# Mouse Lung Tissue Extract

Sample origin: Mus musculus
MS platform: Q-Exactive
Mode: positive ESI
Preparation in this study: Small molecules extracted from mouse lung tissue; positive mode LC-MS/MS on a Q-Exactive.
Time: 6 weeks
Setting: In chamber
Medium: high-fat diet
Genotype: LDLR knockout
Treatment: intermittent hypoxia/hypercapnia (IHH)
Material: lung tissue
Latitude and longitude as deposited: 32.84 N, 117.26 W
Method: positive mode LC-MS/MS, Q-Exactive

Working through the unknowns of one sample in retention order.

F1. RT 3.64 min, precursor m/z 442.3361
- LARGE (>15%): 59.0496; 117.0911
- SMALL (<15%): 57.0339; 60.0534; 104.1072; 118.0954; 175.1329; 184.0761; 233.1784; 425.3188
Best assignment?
Likely PPG (7), CC(O)COC(C)COC(C)COC(C)COC(C)COC(C)COC(C)CO (C21H44O8, [M+NH4]+). Likely class: Organooxygen compounds. Confidence 0.85.
Peaks:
- 57.0339 C3H5O+
- 59.0496 C3H7O+
- 117.0911 C6H13O2+
- 175.1329 C9H19O3+
Possible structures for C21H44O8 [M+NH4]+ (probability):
- PPG (7), CC(O)COC(C)COC(C)COC(C)COC(C)COC(C)COC(C)CO: 85%
- CC(O)COCC(C)OCC(C)OCC(C)OCC(C)OCC(C)OCC(C)O: 3%
- something else: 12%

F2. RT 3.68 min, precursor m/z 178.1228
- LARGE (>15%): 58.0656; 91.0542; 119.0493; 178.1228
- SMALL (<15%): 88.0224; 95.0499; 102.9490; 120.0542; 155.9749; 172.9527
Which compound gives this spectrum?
C11H16NO+; most likely C11H15NO as [M+H]+. No structure assigned. This scan alone may not settle the call. Confidence 0.88.
Peaks:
- 58.0656 C3H8N+
- 91.0542 C7H7+
- 119.0493 C8H7O+
- 178.1228 precursor

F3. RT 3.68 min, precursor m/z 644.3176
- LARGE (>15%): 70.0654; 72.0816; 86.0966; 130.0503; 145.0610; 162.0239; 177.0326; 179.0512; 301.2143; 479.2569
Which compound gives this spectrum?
Tentatively CCCCCC=CCC(O)C(C=CC(O)CC=CCCCC(=O)O)SCC(NC(=O)CCC(N)C(=O)O)C(=O)NCC(=O)O or a related isomer (C30H49N3O10S, [M+H]+). Likely class: Carboxylic acids and derivatives. Confidence 0.51.
Peaks:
- 70.0654 C4H8N+
- 72.0816 C4H10N+
- 86.0966 C5H12N+
- 130.0503 C5H8NO3+
- 145.0610 C5H9N2O3+
- 162.0239 C8H6N2S+•
- 179.0512 C8H9N3S+•
- 301.2143 C15H29N2O4+
Possible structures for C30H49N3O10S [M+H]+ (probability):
- CCCCCC=CCC(O)C(C=CC(O)CC=CCCCC(=O)O)SCC(NC(=O)CCC(N)C(=O)O)C(=O)NCC(=O)O: 42%
- hepoxilin A3-C (14R), CCCCCC(O)C(C=CC(O)CC=CCC=CCCCC(=O)O)SCC(NC(=O)CCC(N)C(=O)O)C(=O)NCC(=O)O: 4%
- S-(Prostaglanding A1)-glutathione, CCCCCC(O)C=CC1C(SCC(NC(=O)CCC(N)C(=O)O)C(=O)NCC(=O)O)CC(=O)C1CCCCCCC(=O)O: 4%
- 11,12-dihydro-(12R)-hydroxyleukotriene C4, CCCCCC=CCC(O)CC=CC=CC(SCC(NC(=O)CCC(N)C(=O)O)C(=O)NCC(=O)O)C(O)CCCC(=O)O: 4%
- something else: 46%

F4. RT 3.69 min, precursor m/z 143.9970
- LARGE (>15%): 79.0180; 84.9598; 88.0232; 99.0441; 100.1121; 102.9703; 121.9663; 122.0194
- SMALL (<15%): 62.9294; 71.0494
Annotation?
Likely inorganic or metal-containing ion. This scan alone may not settle the call. Confidence 0.78.

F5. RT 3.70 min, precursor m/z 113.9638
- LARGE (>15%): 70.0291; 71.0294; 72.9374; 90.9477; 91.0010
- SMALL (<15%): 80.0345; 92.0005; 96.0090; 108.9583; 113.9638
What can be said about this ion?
Probably not a sample metabolite as such: iron adduct ion, FeC2H4NO+. Confidence 0.97.

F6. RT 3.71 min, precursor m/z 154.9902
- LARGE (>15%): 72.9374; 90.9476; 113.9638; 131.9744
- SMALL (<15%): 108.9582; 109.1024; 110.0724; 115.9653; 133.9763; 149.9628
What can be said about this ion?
Likely inorganic or metal-containing ion. Confidence 0.80.

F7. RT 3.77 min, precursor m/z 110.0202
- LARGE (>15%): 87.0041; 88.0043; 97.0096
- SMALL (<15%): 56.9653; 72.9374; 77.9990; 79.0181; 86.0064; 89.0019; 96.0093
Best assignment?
Probably not a sample metabolite as such: magnesium adduct ion, MgC2H4N3O+. This scan alone may not settle the call. Confidence 0.89.

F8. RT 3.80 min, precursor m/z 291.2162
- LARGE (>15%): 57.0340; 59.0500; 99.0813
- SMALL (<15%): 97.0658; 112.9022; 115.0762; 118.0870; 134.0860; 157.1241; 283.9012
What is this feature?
Tentatively C=CCOCC(C)OCC(C)OCC(C)OCC(C)O or a related isomer (C15H30O5, [M+H]+). Confidence 0.51.
Peaks:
- 57.0340 C3H5O+
- 59.0500 C3H7O+
- 97.0658 C6H9O+
- 99.0813 C6H11O+
- 115.0762 C6H11O2+
Possible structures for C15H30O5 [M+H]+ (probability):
- C=CCOCC(C)OCC(C)OCC(C)OCC(C)O: 40%
- 2-[2-[2-(2-prop-2-enoxypropoxy)propoxy]propoxy]propan-1-ol, C=CCOC(C)COC(C)COC(C)COC(C)CO: 18%
- something else: 42%

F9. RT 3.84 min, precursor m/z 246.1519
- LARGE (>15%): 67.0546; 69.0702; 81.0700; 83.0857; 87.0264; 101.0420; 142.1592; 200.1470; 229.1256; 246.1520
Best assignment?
Likely 2-octyl-1,3-thiazolidine-4-carboxylic acid, CCCCCCCCC1NC(C(=O)O)CS1 (C12H23NO2S, [M+H]+). Likely class: Carboxylic acids and derivatives. Confidence 0.70.
Peaks:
- 67.0546 C5H7+
- 69.0702 C5H9+
- 81.0700 C6H9+
- 83.0857 C6H11+
- 87.0264 C4H7S+
- 101.0420 C5H9S+
- 142.1592 C9H20N+
- 200.1470 C11H22NS+
- 229.1256 C12H21O2S+
- 246.1520 precursor
Possible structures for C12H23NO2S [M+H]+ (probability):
- 2-octyl-1,3-thiazolidine-4-carboxylic acid, CCCCCCCCC1NC(C(=O)O)CS1: 70%
- something else: 30%

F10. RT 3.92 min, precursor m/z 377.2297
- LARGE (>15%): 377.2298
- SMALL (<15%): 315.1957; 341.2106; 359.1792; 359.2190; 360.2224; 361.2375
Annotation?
[M+Na]+ of C20H34O5; best candidate, uncertain: dinoprost, CCCCCC(O)C=CC1C(O)CC(O)C1CC=CCCCC(=O)O. Likely class: Fatty Acyls. Confidence 0.68.
Peaks:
- 359.2190 C20H32NaO4+
- 377.2298 precursor
Possible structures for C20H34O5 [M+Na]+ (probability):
- dinoprost, CCCCCC(O)C=CC1C(O)CC(O)C1CC=CCCCC(=O)O: 68%
- 5-F2c-IsoP, CCCCCC=CCC1C(O)CC(O)C1C=CC(O)CCCC(=O)O: 5%
- CCCCCC1C(=O)CC(O)C1C=CC(O)CCCCCCC(=O)O: 4%
- CCC(O)C=CC1C(O)CC(O)C1CC=CCCCCCCC(=O)O: 4%
- something else: 19%

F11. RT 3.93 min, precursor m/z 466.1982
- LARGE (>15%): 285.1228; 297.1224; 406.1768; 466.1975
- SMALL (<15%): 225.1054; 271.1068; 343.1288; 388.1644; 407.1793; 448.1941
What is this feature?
C25H28N3O6+; most likely C25H27N3O6 as [M+H]+. No structure assigned. Likely class: Tetrapyrroles and derivatives. Confidence 0.74.
Peaks:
- 271.1068 C15H15N2O3+
- 285.1228 C16H17N2O3+
- 297.1224 C17H17N2O3+
- 343.1288 C18H19N2O5+
- 388.1644 C23H22N3O3+
- 406.1768 C23H24N3O4+
- 466.1975 precursor
Possible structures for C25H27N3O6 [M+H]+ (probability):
- C=CC1=C(C)C(=Cc2[nH]c(C=C3NC(=O)C(C)=C3CCC(=O)O)c(CCC(=O)O)c2C)NC1=O: 30%
- Uroerythrin, C=CC1=C(C)C(=O)N=C1C=c1[nH]c(=Cc2[nH]c(O)c(C)c2CCC(=O)O)c(CCC(=O)O)c1C: 30%
- something else: 40%

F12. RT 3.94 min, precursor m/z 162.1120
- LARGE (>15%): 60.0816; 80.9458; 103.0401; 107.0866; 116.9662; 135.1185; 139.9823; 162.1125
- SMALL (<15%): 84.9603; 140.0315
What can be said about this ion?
Composition C7H16NO3+; not identified further. Some main peaks are unassigned, so the spectrum may be mixed.

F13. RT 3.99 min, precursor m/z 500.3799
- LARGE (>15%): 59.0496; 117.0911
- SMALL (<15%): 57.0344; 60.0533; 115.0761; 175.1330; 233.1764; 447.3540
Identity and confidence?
Likely PPG (8), CC(O)COC(C)COC(C)COC(C)COC(C)COC(C)COC(C)COC(C)CO (C24H50O9, [M+NH4]+). Likely class: Organooxygen compounds. Confidence 0.72.
Peaks:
- 57.0344 C3H5O+
- 59.0496 C3H7O+
- 115.0761 C6H11O2+
- 117.0911 C6H13O2+
- 175.1330 C9H19O3+
Possible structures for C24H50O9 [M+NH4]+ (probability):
- PPG (8), CC(O)COC(C)COC(C)COC(C)COC(C)COC(C)COC(C)COC(C)CO: 72%
- CC(O)COC(C)COC(C)COC(C)COCC(C)OCC(C)OCC(C)OCC(C)O: 6%
- something else: 22%

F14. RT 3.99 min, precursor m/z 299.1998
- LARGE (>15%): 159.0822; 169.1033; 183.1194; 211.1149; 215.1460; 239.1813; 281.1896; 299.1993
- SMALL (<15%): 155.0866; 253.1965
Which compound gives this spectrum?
Composition C20H27O2+; not identified further. This scan alone may not settle the call.

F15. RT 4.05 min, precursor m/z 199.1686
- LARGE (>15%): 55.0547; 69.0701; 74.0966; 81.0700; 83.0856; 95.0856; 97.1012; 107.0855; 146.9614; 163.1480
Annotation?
Composition C12H23O2+; not identified further. Confidence 1.00.
Peaks:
- 55.0547 C4H7+
- 69.0701 C5H9+
- 81.0700 C6H9+
- 83.0856 C6H11+
- 95.0856 C7H11+
- 97.1012 C7H13+
- 107.0855 C8H11+
- 163.1480 C12H19+
Possible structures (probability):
- 5-Dodecanolide, CCCCCCCC1CCCC(=O)O1 as [M+H]+: 30%
- 3-hydroxylauric acid, CCCCCCCCCC(O)CC(=O)O as [M+H-H2O]+: 3%
- something else: 67%

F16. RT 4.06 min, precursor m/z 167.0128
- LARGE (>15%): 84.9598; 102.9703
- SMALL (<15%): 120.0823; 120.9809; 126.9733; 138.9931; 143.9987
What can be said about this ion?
Likely inorganic or metal-containing ion. Confidence 0.80.

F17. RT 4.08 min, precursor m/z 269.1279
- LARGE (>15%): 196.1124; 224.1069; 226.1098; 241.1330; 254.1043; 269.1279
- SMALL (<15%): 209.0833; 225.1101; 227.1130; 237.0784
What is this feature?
C16H17N2O2+; most likely C16H16N2O2 as [M+H]+. No structure assigned. Confidence 0.86.
Peaks:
- 196.1124 C14H14N+
- 209.0833 C14H11NO+•
- 224.1069 C15H14NO+
- 226.1098 C14H14N2O+•
- 237.0784 C15H11NO2+•
- 241.1330 C15H17N2O+
- 254.1043 C15H14N2O2+•
- 269.1279 precursor

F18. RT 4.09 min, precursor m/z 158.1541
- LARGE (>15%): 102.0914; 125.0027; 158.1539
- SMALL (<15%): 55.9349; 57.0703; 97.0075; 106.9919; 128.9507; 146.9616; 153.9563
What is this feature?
C9H20NO+; most likely C9H19NO as [M+H]+. No structure assigned.

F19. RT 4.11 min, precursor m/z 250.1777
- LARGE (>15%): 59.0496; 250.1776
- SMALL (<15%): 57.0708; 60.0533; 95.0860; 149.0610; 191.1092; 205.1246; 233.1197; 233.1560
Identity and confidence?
Tentatively 13-aminotridec-8-enoic acid, NCCCCC=CCCCCCCC(=O)O or a related isomer (C13H25NO2, [M+Na]+). Likely class: Fatty Acyls. This ion alone may not settle the call. Confidence 0.60.
Peaks:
- 57.0708 C4H9+
- 59.0496 C3H7O+
- 95.0860 C7H11+
- 250.1776 precursor

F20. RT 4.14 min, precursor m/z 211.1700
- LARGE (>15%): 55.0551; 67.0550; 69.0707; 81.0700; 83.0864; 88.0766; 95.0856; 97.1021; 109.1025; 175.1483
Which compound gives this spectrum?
Likely the lipid FA 13:1;O (C13H24O3, [M+H-H2O]+). Confidence 0.71.
Peaks:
- 55.0551 C4H7+
- 67.0550 C5H7+
- 69.0707 C5H9+
- 81.0700 C6H9+
- 83.0864 C6H11+
- 95.0856 C7H11+
- 97.1021 C7H13+
- 175.1483 C13H19+

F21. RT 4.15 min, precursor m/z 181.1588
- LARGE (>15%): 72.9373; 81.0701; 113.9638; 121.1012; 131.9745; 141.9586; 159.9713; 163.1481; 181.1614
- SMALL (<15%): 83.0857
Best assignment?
Composition C12H21O+; not identified further. Some main peaks are unassigned, so the spectrum may be mixed.

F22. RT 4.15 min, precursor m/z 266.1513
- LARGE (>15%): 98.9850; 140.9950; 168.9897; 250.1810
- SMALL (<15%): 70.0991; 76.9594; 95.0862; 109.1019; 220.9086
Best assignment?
Composition C13H25KNO2+; not identified further. This ion alone may not settle the call. Some main peaks are unassigned, so the spectrum may be mixed.

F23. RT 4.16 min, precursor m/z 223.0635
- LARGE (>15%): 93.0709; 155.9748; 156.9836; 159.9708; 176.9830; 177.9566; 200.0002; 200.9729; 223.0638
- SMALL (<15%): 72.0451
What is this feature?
Likely inorganic or metal-containing ion. Confidence 0.80.

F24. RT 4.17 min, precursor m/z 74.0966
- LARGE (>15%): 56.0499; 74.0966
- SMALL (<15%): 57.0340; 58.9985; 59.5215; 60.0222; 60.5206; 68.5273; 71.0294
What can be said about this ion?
Best ion formula, uncertain: C4H12N+. This scan alone may not settle the call.

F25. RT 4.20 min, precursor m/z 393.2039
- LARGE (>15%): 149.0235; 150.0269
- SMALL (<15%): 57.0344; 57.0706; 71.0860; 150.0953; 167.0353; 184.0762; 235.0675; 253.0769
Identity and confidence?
C20H34KO5+; most likely C20H34O5 as [M+K]+. No structure assigned. This ion alone may not settle the call. Confidence 0.86.
Peaks:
- 57.0344 C3H5O+
- 57.0706 C4H9+
- 71.0860 C5H11+
- 149.0235 C8H5O3+

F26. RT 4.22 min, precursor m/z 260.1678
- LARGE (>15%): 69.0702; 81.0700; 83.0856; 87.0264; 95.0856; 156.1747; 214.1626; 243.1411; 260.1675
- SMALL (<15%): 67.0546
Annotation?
[M+H]+ of C13H25NO2S; best candidate, uncertain: 2-nonyl-1,3-thiazolidine-4-carboxylic acid, CCCCCCCCCC1NC(C(=O)O)CS1. Likely class: Carboxylic acids and derivatives. Confidence 0.58.
Peaks:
- 67.0546 C5H7+
- 69.0702 C5H9+
- 81.0700 C6H9+
- 83.0856 C6H11+
- 87.0264 C4H7S+
- 95.0856 C7H11+
- 156.1747 C10H22N+
- 214.1626 C12H24NS+
- 243.1411 C13H23O2S+
- 260.1675 precursor
Possible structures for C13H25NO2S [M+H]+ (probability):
- 2-nonyl-1,3-thiazolidine-4-carboxylic acid, CCCCCCCCCC1NC(C(=O)O)CS1: 58%
- something else: 42%

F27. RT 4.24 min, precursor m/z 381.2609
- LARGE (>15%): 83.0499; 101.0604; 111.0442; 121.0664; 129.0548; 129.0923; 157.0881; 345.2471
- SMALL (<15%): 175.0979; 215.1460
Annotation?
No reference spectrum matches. Formula: undetermined. Small ions: 101.0604 C5H9O2+, 83.0499 C5H7O+.

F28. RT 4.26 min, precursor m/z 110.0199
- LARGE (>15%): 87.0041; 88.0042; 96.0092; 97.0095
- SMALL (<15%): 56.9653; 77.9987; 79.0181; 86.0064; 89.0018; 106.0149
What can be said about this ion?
Probably not a sample metabolite as such: magnesium adduct ion, MgC2H4N3O+. This scan alone may not settle the call. Confidence 0.89.

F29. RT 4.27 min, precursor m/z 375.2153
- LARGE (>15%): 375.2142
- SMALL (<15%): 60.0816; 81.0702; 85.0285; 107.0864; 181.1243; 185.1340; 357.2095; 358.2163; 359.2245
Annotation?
[M+Na]+ of C20H32O5; best candidate, uncertain: Prostaglandin H2, CCCCCC(O)C=CC1C2CC(OO2)C1CC=CCCCC(=O)O. Confidence 0.66.
Peaks:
- 81.0702 C6H9+
- 85.0285 C4H5O2+
- 107.0864 C8H11+
- 375.2142 precursor
Possible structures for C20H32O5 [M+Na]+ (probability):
- Prostaglandin H2, CCCCCC(O)C=CC1C2CC(OO2)C1CC=CCCCC(=O)O: 66%
- something else: 34%

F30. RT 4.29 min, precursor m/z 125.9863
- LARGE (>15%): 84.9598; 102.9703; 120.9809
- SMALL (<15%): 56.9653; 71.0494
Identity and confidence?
Probably not a sample metabolite as such: calcium adduct ion, CaC3H4NO2+. Confidence 0.65.

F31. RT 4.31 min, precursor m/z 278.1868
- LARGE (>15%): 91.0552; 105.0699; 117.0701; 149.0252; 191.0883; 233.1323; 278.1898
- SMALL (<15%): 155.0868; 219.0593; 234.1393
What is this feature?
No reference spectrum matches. Formula: undetermined. Small ions: 117.0701 C9H9+, 105.0699 C8H9+, 91.0552 C7H7+. Possible markers: 91.0552 (benzyl or tropylium).

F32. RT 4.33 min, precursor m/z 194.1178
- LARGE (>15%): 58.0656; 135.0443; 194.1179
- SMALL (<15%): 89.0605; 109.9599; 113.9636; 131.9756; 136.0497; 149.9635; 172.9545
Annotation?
Best ion formula, uncertain: C11H16NO2+. Confidence 0.66.
Peaks:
- 58.0656 C3H8N+
- 135.0443 C8H7O2+
- 194.1179 precursor
Possible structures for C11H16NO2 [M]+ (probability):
- (3-carboxyphenyl)methyl-trimethylazanium, C[N+](C)(C)Cc1cccc(C(=O)O)c1: 28%
- (4-carboxyphenyl)methyl-trimethylazanium, C[N+](C)(C)Cc1ccc(C(=O)O)cc1: 5%
- something else: 67%

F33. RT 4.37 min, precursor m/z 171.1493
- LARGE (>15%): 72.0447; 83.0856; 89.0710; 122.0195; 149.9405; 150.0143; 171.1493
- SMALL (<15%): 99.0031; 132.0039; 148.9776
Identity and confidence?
[M+H]+ of C9H18N2O; best candidate, uncertain: 3-Cyclohexyl-1,1-dimethylurea, CN(C)C(=O)NC1CCCCC1. Confidence 0.62.
Peaks:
- 72.0447 C3H6NO+
- 83.0856 C6H11+
- 89.0710 C3H9N2O+
- 171.1493 precursor
Possible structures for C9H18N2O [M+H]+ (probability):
- 3-Cyclohexyl-1,1-dimethylurea, CN(C)C(=O)NC1CCCCC1: 62%
- something else: 38%

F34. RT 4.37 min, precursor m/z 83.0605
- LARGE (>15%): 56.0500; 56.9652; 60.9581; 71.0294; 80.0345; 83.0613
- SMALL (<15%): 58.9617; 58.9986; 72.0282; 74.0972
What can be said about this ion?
Best ion formula, uncertain: C4H7N2+. This scan alone may not settle the call. Some main peaks are unassigned, so the spectrum may be mixed.
